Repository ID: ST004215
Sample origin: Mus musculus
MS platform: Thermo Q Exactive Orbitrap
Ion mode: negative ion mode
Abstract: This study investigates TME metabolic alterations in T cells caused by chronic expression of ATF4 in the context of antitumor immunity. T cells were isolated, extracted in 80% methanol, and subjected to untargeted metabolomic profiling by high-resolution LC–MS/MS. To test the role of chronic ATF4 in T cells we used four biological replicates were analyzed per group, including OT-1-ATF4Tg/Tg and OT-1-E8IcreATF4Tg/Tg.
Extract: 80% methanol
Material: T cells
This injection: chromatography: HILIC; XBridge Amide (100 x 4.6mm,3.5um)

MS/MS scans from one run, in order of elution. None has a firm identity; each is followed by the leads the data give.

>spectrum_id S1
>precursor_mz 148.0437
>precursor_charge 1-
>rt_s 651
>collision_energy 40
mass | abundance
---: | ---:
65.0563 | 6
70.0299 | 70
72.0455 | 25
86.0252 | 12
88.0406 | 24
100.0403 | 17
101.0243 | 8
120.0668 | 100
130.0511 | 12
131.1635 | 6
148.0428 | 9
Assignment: Composition C5H10NO2S-; not identified further. Likely class: Carboxylic acids and derivatives. Confidence 0.94.
Peaks: m/z 70.0299 C3H4NO- (C2H6OS lost); m/z 72.0455 C3H6NO- (C2H4OS lost); m/z 86.0252 C3H4NO2- (C2H6S lost); m/z 88.0406 C3H6NO2- (C2H4S lost); m/z 100.0403 C4H6NO2- (CH4S lost); m/z 148.0428 C5H10NO2S- (precursor)

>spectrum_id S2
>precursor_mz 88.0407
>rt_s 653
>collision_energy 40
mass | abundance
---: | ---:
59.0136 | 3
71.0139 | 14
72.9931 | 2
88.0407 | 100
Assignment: Likely formula C3H7NO2 ([M-H]-, ion C3H6NO2-). Confidence 0.79.
Peaks: m/z 59.0136 C2H3O2- (CH3N lost); m/z 71.0139 C3H3O2- (NH3 lost); m/z 88.0407 C3H6NO2- (precursor)
Chance of each structure for C3H7NO2 [M-H]-: Alanine, CC(N)C(=O)O 0.21; beta-Alanine, NCCC(=O)O 0.07; other 0.72

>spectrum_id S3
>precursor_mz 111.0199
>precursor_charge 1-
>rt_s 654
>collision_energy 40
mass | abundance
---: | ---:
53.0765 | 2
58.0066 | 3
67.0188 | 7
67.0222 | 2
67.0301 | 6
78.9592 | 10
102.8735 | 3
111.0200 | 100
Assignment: Best ion formula, uncertain: C4H3N2O2-.

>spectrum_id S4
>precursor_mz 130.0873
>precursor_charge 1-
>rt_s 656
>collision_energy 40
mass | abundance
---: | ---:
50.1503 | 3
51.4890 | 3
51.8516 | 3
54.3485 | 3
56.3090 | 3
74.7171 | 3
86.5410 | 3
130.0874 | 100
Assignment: Composition C6H12NO2-; not identified further. This scan alone may not settle the call.

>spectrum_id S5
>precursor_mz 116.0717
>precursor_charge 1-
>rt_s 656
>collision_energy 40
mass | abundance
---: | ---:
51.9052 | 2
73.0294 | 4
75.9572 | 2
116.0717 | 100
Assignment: Composition C5H10NO2-; not identified further.

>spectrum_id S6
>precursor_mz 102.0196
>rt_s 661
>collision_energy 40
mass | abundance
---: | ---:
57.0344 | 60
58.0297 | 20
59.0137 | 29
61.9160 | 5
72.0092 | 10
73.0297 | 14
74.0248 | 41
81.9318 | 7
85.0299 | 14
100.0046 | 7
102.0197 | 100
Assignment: Composition C3H4NO3-; not identified further. Possibly formed in the source.

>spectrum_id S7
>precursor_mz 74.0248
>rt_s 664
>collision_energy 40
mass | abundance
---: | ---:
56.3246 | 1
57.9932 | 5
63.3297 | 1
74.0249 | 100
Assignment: Best ion formula, uncertain: C2H4NO2-. Likely class: Carboxylic acids and derivatives. This scan alone may not settle the call. Confidence 0.75.
Peaks: m/z 57.9932 CNO2- (CH4 lost); m/z 74.0249 C2H4NO2- (precursor)
Chance of each structure for C2H5NO2 [M-H]-: Acetohydroxamic acid, CC(=O)NO 0.31; other 0.69

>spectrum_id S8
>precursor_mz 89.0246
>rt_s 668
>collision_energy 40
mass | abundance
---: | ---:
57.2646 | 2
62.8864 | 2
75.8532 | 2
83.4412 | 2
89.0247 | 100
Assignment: Composition C3H5O3-; not identified further. Possibly formed in the source.

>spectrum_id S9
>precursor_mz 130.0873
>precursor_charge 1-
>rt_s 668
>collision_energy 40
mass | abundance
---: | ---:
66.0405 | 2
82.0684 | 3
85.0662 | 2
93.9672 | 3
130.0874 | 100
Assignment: Best ion formula, uncertain: C6H12NO2-.

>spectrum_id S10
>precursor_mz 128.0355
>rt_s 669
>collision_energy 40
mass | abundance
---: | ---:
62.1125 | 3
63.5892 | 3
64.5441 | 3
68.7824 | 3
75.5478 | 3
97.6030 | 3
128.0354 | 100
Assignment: Best ion formula, uncertain: C5H6NO3-. This scan alone may not settle the call.

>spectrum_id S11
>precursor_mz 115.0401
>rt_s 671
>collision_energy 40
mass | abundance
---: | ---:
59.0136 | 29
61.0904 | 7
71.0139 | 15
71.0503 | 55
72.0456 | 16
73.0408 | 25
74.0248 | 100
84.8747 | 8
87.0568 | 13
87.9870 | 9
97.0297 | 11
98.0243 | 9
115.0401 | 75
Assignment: Likely formula C5H8O3 ([M-H]-, ion C5H7O3-).

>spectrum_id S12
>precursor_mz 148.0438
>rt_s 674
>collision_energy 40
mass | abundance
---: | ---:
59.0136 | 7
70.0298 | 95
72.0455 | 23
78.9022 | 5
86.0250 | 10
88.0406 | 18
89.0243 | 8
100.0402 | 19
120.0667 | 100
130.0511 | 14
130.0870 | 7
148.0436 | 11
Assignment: Composition C5H10NO2S-; not identified further. Likely class: Carboxylic acids and derivatives. Confidence 0.94.
Peaks: m/z 59.0136 C2H3O2- (C3H7NS lost); m/z 70.0298 C3H4NO- (C2H6OS lost); m/z 72.0455 C3H6NO- (C2H4OS lost); m/z 86.0250 C3H4NO2- (C2H6S lost); m/z 88.0406 C3H6NO2- (C2H4S lost); m/z 100.0402 C4H6NO2- (CH4S lost); m/z 148.0436 C5H10NO2S- (precursor)

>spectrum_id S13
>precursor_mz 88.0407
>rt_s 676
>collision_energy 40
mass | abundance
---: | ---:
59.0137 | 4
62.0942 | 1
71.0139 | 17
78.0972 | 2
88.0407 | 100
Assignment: Likely formula C3H7NO2 ([M-H]-, ion C3H6NO2-). Confidence 0.75.
Peaks: m/z 59.0137 C2H3O2- (CH3N lost); m/z 71.0139 C3H3O2- (NH3 lost); m/z 88.0407 C3H6NO2- (precursor)
Chance of each structure for C3H7NO2 [M-H]-: Alanine, CC(N)C(=O)O 0.30; beta-Alanine, NCCC(=O)O 0.20; Lactamide, CC(O)C(N)=O 0.05; other 0.45

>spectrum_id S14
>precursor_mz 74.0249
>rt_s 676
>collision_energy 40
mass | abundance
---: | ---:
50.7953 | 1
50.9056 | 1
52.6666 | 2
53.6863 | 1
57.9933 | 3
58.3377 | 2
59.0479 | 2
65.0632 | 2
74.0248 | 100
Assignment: Best ion formula, uncertain: C2H4NO2-.

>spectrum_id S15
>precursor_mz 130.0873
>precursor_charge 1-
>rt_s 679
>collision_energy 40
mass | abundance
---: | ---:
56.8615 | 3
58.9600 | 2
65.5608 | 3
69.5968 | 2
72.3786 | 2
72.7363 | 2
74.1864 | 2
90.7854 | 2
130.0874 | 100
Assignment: Composition C6H12NO2-; not identified further. This scan alone may not settle the call.

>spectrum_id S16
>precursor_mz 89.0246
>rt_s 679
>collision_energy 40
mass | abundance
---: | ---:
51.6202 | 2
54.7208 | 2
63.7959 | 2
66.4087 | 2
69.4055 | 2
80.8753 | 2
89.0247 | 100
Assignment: Composition C3H5O3-; not identified further. Possibly formed in the source.
